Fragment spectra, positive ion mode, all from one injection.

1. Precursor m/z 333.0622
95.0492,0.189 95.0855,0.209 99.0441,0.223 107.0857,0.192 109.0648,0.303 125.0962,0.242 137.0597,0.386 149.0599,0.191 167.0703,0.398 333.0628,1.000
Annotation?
Low-mass fragments fit 125.0962 C8H13O+, 109.0648 C7H9O+, 107.0857 C8H11+, 99.0441 C5H7O2+, 95.0855 C7H11+, 95.0492 C6H7O+. Candidate ion formulas, none certain: C13H17O8S+, score 0.23. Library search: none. It comes off at 2.6 min.

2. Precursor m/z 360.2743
59.0370,0.055 59.0496,0.116[C3H7O+] 74.0603,1.000[C3H8NO+] 107.0855,0.054[C8H11+] 109.0647,0.046[C7H9O+] 125.0960,0.059[C8H13O+] 173.1172,0.046[C9H17O3+] 174.1488,0.286[C9H20NO2+] 246.1697,0.155[C12H24NO4+] 360.2747,0.166[C19H38NO5+ (precursor)]
Best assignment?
Tentatively the lipid CAR 12:0;O (C19H37NO5, [M+H]+). This scan alone may not settle the call. Estimated probability 0.61. It comes off at 2.7 min.

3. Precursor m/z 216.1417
69.0702,0.094[C5H9+] 79.0545,0.096[C6H7+] 81.0701,0.111[C6H9+] 93.0699,0.141[C7H9+] 95.0855,0.120[C7H11+] 96.0808,0.104[C6H10N+] 107.0855,0.173[C8H11+] 152.1435,0.391[C10H18N+] 175.0754,0.396 216.1418,1.000[C11H22NOS+ (precursor)]
Which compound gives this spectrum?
Likely formula C11H21NOS ([M+H]+, ion C11H22NOS+). Estimated probability 0.89. It comes off at 2.8 min.

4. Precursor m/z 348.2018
55.0547,0.370[C4H7+] 59.0496,0.551[C3H7O+] 83.0493,0.432[C5H7O+] 95.0855,0.286[C7H11+] 99.0441,0.329[C5H7O2+] 107.0855,0.319[C8H11+] 123.0804,0.310[C8H11O+] 125.0597,0.301[C7H9O2+] 125.0962,0.353[C8H13O+] 143.0703,1.000[C7H11O3+]
Which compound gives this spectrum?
Ion formula probably C16H30NO7+. It comes off at 2.8 min.

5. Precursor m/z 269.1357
81.0700,0.101[C6H9+] 93.0699,0.092[C7H9+] 95.0855,0.114[C7H11+] 98.0601,0.073 99.0440,0.076[C5H7O2+] 107.0855,0.107[C8H11+] 123.0803,0.082[C8H11O+] 165.1272,0.073[C11H17O+] 251.2121,0.228 269.1356,1.000[C12H22NaO5+ (precursor)]
Which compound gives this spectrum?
The ion is C12H22NaO5+. This ion alone may not settle the call. Estimated probability 0.97. It comes off at 2.8 min.

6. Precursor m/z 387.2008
69.0702,0.562[C5H9+] 83.0856,0.479[C6H11+] 97.0648,0.311[C6H9O+] 97.1012,0.599[C7H13+] 111.0804,0.304[C7H11O+] 125.0961,0.811[C8H13O+] 143.0703,1.000[C7H11O3+] 189.1122,0.481[C9H17O4+] 227.1277,0.387[C12H19O4+] 387.2005,0.437[C19H31O8+ (precursor)]
Identity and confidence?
Likely formula C19H30O8 ([M+H]+, ion C19H31O8+). Estimated probability 0.78. It comes off at 2.8 min.

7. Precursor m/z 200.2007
81.0700,0.263[C6H9+] 95.0855,0.445[C7H11+] 109.1011,0.252[C8H13+] 119.0856,0.287 123.0805,0.232 128.9507,0.452 137.0961,0.317 146.9611,0.297 182.1902,0.423[C12H24N+] 200.2009,1.000[C12H26NO+ (precursor)]
Identity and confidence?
The ion is C12H26NO+. Estimated probability 0.99. It comes off at 2.9 min.

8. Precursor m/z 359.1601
95.0855,0.062[C7H11+] 105.0334,1.000[C7H5O+] 123.0440,0.938[C7H7O2+] 127.1116,0.069[C8H15O+] 155.1066,0.074[C9H15O2+] 174.0913,0.450[C11H12NO+] 192.1018,0.927[C11H14NO2+] 209.1168,0.215[C12H17O3+] 263.1022,0.090[C13H15N2O4+] 295.1896,0.146
What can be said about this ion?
Likely formula C19H22N2O5 ([M+H]+, ion C19H23N2O5+). Estimated probability 0.90. It comes off at 2.9 min.

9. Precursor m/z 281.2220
71.0494,0.064[C4H7O+] 127.1117,0.175[C8H15O+] 149.0961,0.040[C10H13O+] 155.1066,0.092[C9H15O2+] 159.0805,0.042 177.0909,0.077 245.1536,0.066 249.1959,0.295[C15H25N2O+] 263.1640,0.050 281.2219,1.000[C16H29N2O2+ (precursor)]
Annotation?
Ion formula probably C16H29N2O2+. Estimated probability 0.57. It comes off at 2.9 min.

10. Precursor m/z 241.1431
83.0492,0.318[C5H7O+] 99.0440,0.570[C5H7O2+] 111.0441,0.872[C6H7O2+] 135.1168,0.479[C10H15+] 145.1012,0.332[C11H13+] 153.1274,0.866[C10H17O+] 163.1117,1.000[C11H15O+] 181.1223,0.942[C11H17O2+] 191.1066,0.720[C12H15O2+] 227.1279,0.730[C12H19O4+]
Identity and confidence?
Likely formula C13H20O4 ([M+H]+, ion C13H21O4+). Estimated probability 0.71. It comes off at 2.9 min.
Structure candidates for C13H20O4 [M+H]+, most likely first: methyl 7-(3-hydroxy-5-oxocyclopenten-1-yl)heptanoate, COC(=O)CCCCCCC1=CC(O)CC1=O 9%; methyl 7-(2,5-dioxocyclopentyl)heptanoate, COC(=O)CCCCCCC1C(=O)CCC1=O 9%; methyl 7-(2-methyl-5-oxo-2H-furan-4-yl)heptanoate, COC(=O)CCCCCCC1=CC(C)OC1=O 4%; methyl 7-(4-hydroxy-5-oxocyclopenten-1-yl)heptanoate, COC(=O)CCCCCCC1=CCC(O)C1=O 4%; not listed 74%

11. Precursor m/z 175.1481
69.0702,0.103[C5H9+] 81.0700,0.171[C6H9+] 87.0441,0.732 95.0856,0.134[C7H11+] 105.0699,0.221[C8H9+] 107.0856,0.101[C8H11+] 119.0856,0.543[C9H11+] 133.1012,0.641[C10H13+] 147.1168,0.112[C11H15+] 175.1482,1.000[C13H19+ (precursor)]
Annotation?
The ion is C13H19+. Estimated probability 1.00. It comes off at 2.9 min.

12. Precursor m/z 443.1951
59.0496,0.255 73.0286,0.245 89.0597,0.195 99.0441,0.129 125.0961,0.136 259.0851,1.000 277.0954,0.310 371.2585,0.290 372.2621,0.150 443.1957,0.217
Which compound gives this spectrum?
Low-mass fragments fit 125.0961 C8H13O+, 99.0441 C5H7O2+, 89.0597 C4H9O2+, 73.0286 C3H5O2+, 59.0496 C3H7O+. Possible markers: 89.0597 (polyethylene glycol unit). Formula: undetermined. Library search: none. It comes off at 2.9 min.

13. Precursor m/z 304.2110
99.0805,0.149[C6H11O+] 127.0753,0.142[C7H11O2+] 127.1117,0.275[C8H15O+] 137.0596,0.162[C8H9O2+] 147.1168,0.172[C11H15+] 155.1066,0.310[C9H15O2+] 165.1274,0.543[C11H17O+] 233.1899,0.204 251.2004,1.000 269.2108,0.619
Best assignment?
Likely formula C15H26O5 ([M+NH4]+, ion C15H30NO5+). This scan alone may not settle the call. Estimated probability 0.75. It comes off at 3.0 min.

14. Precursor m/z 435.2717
83.0856,0.383[C6H11+] 125.0961,0.493[C8H13O+] 175.0965,0.419[C8H15O4+] 189.1121,0.519[C9H17O4+] 213.1121,0.602[C11H17O4+] 227.1278,0.757[C12H19O4+] 231.1225,0.792[C11H19O5+] 245.1381,1.000[C12H21O5+] 401.2170,0.565 435.2719,0.675[C25H39O6+ (precursor)]
Identity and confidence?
The ion is C25H39O6+. This scan alone may not settle the call. Estimated probability 0.91. It comes off at 3.0 min.

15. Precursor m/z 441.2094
59.0496,0.060[C3H7O+] 99.0441,0.057[C5H7O2+] 107.0854,0.059[C8H11+] 111.0804,0.057[C7H11O+] 125.0961,0.087[C8H13O+] 197.0784,0.120[C8H14NaO4+] 211.0942,0.109[C9H16NaO4+] 253.1047,0.064[C11H18NaO5+] 267.1200,0.121[C12H20NaO5+] 441.2083,1.000[C20H34NaO9+ (precursor)]
What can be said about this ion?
Ion formula probably C20H34NaO9+. It comes off at 3.0 min.

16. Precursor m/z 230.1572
67.0545,0.114[C5H7+] 81.0700,0.130[C6H9+] 93.0699,0.114[C7H9+] 107.0856,0.117[C8H11+] 109.1013,0.150[C8H13+] 110.0965,0.103[C7H12N+] 130.9790,0.123 148.9896,0.144 166.1591,0.327[C11H20N+] 230.1576,1.000[C12H24NOS+ (precursor)]
What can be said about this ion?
Likely formula C12H23NOS ([M+H]+, ion C12H24NOS+). Estimated probability 0.87. It comes off at 3.0 min.

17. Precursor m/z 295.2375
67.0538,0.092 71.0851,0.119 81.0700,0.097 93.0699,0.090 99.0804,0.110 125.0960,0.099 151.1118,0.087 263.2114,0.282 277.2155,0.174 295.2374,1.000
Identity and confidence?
Losses from the precursor: CH4O to 263.2114. Low-mass fragments fit 151.1118 C10H15O+, 125.0960 C8H13O+, 99.0804 C6H11O+, 93.0699 C7H9+, 81.0700 C6H9+, 71.0851 C5H11+, 67.0538 C5H7+. Formula: undetermined. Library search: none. It comes off at 3.1 min.

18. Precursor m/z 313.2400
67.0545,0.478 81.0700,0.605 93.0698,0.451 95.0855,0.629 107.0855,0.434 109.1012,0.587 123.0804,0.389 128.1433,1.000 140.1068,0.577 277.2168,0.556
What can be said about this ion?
Low-mass fragments fit 128.1433 C8H18N+, 109.1012 C8H13+, 107.0855 C8H11+, 95.0855 C7H11+, 93.0698 C7H9+, 81.0700 C6H9+, 67.0545 C5H7+. Formula: undetermined. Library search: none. It comes off at 3.1 min.

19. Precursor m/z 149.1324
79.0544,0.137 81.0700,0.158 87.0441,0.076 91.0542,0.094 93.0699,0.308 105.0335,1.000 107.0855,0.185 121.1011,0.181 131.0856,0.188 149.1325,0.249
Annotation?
The ion is C11H17+. This scan alone may not settle the call. It comes off at 3.1 min.

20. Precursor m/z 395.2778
71.0494,0.409[C4H7O+] 99.0440,0.592[C5H7O2+] 107.0855,0.427[C8H11+] 109.0648,0.404[C7H9O+] 123.0804,0.365[C8H11O+] 125.0961,0.573[C8H13O+] 127.0753,0.428[C7H11O2+] 127.1117,1.000[C8H15O+] 153.0910,0.375[C9H13O2+] 155.1066,0.659[C9H15O2+]
Best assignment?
Likely formula C23H38O5 ([M+H]+, ion C23H39O5+). Estimated probability 0.88. It comes off at 3.1 min.

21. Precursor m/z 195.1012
73.0286,0.063[C3H5O2+] 79.0544,0.057[C6H7+] 81.0700,0.111[C6H9+] 89.0598,1.000 93.0699,0.091[C7H9+] 107.0703,0.059[C4H11O3+] 107.0856,0.075[C8H11+] 133.0859,0.229 135.0441,0.059[C8H7O2+] 135.1168,0.062
Best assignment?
The ion is C11H15O3+. This scan alone may not settle the call. Estimated probability 0.98. It comes off at 3.1 min.

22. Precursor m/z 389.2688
89.0597,0.279 95.0855,0.211[C7H11+] 235.1481,0.179 245.1533,0.189[C16H21O2+] 271.1689,0.220[C18H23O2+] 317.2262,0.258[C24H29+] 335.2367,0.722[C24H31O+] 353.2476,1.000[C24H33O2+] 371.2596,0.462[C24H35O3+] 389.2720,0.253[C24H37O4+ (precursor)]
Annotation?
Likely CC(CCC(=O)O)C1CCC2C3C(O)C(O)C4CC(O)CCC4(C)C3CC(O)C12C or a close isomer (C24H40O6, [M+H-2H2O]+). Class: Steroids and steroid derivatives. Estimated probability 0.82. It comes off at 3.2 min.
Structure candidates, most likely first: 3beta,7alpha,12alpha-Trihydroxychol-5-en-24-oic Acid, CC(CCC(=O)O)C1CCC2C3C(O)C=C4CC(O)CCC4(C)C3CC(O)C12C as [M+H-H2O]+ 11%; CC(CCC(=O)O)C1CCC2C3C(O)C(O)C4CC(O)CCC4(C)C3CC(O)C12C as [M+H-2H2O]+ 5%; CC(CCC(=O)O)C1CCC2C3C(=O)C(O)C4CC(O)CCC4(C)C3CCC12C as [M+H-H2O]+ 4%; not listed 80%

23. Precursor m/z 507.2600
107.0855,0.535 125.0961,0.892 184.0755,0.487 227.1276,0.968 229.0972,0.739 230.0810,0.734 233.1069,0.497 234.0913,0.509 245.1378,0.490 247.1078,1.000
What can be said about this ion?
Low-mass fragments fit 125.0961 C8H13O+, 107.0855 C8H11+. Candidate ion formulas, none certain: C28H35N4O5+, score 0.09. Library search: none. It comes off at 3.2 min.

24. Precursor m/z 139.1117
55.0547,0.151[C4H7+] 56.9653,1.000 69.0702,0.366[C5H9+] 81.0700,0.258[C6H9+] 93.0699,0.352[C7H9+] 95.0855,0.322[C7H11+] 97.0648,0.208[C6H9O+] 98.9841,0.299 121.1011,0.337[C9H13+] 139.1118,0.705[C9H15O+ (precursor)]
Which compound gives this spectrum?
The ion is C9H15O+. Estimated probability 1.00. It comes off at 3.2 min.

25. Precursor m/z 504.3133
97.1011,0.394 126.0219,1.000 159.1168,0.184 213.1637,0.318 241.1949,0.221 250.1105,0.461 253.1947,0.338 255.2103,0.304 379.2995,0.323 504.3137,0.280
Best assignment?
Candidate ion formulas, none certain: C29H46NO4S+, score 0.64. If C29H46NO4S+: fragments: 379.2995 C27H39O+, 255.2103 C19H27+, 253.1947 C19H25+, 250.1105 C10H20NO4S+, 241.1949 C18H25+, 213.1637 C16H21+, 159.1168 C12H15+, 126.0219 C2H8NO3S+, 97.1011 C7H13+. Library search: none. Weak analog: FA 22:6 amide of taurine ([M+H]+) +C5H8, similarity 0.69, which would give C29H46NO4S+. It comes off at 3.3 min.

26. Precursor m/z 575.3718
97.1011,0.230[C7H13+] 126.0219,0.722[C2H8NO3S+] 213.1637,0.261[C16H21+] 241.1949,0.195[C18H25+] 250.1105,0.468[C10H20NO4S+] 253.1947,0.293[C19H25+] 255.2103,0.295[C19H27+] 379.2995,0.330 504.3139,1.000[C29H46NO4S+] 505.3174,0.148
Identity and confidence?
Tentatively CC(CCCC(C)C1CCC2C3C(O)CC4CC(O)CCC4(C)C3CC(O)C12C)C(=O)NCCS(=O)(=O)O or a related isomer (C29H51NO7S, [M+NH4]+). Class: Steroids and steroid derivatives. Estimated probability 0.52. It comes off at 3.3 min.
Structure candidates for C29H51NO7S [M+NH4]+, most likely first: CC(CCCC(C)C1CCC2C3C(O)CC4CC(O)CCC4(C)C3CC(O)C12C)C(=O)NCCS(=O)(=O)O 25%; not listed 75%

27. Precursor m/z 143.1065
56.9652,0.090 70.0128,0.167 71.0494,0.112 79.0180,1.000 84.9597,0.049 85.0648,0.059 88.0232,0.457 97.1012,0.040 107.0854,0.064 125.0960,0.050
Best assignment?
Likely formula C8H14O2 ([M+H]+, ion C8H15O2+). Much of the strong signal is not assigned to this ion. It comes off at 3.3 min.

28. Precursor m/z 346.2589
81.0700,0.445[C6H9+] 95.0855,0.527[C7H11+] 107.0854,0.357[C8H11+] 109.1011,0.466[C8H13+] 123.0804,0.434[C8H11O+] 125.0960,0.425[C8H13O+] 157.1222,0.483[C9H17O2+] 193.1222,0.454 211.1327,1.000 293.2102,0.920[C18H29O3+]
Which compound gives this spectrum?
The ion is C18H36NO5+. Estimated probability 1.00. It comes off at 3.3 min.

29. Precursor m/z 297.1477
81.0700,0.169[C6H9+] 87.0441,0.281[C4H7O2+] 95.0855,0.200[C7H11+] 99.0804,0.142[C6H11O+] 107.0491,1.000[C7H7O+] 109.0648,0.153[C7H9O+] 111.0804,0.152[C7H11O+] 133.0648,0.174[C9H9O+] 133.1012,0.153[C10H13+] 261.1846,0.205
What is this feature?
Ion formula probably C19H21O3+. Estimated probability 0.66. It comes off at 3.3 min.

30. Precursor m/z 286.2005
71.0858,0.540[C5H11+] 81.0700,0.804[C6H9+] 93.0699,0.528[C7H9+] 95.0855,1.000[C7H11+] 99.0804,0.621[C6H11O+] 107.0855,0.633[C8H11+] 109.1011,0.570[C8H13+] 111.0805,0.502[C7H11O+] 121.1012,0.644[C9H13+] 227.1272,0.604[C12H19O4+]
Annotation?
Ion formula probably C15H28NO4+. This scan alone may not settle the call. Estimated probability 0.77. It comes off at 3.4 min.

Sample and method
Source given for the study: environmental samples
Mass spectrometer: Q Exactive
Preparation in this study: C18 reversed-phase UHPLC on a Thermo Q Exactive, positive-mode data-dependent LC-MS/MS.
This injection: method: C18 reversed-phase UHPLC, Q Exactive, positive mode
Title: EMP 500 Metabolomics
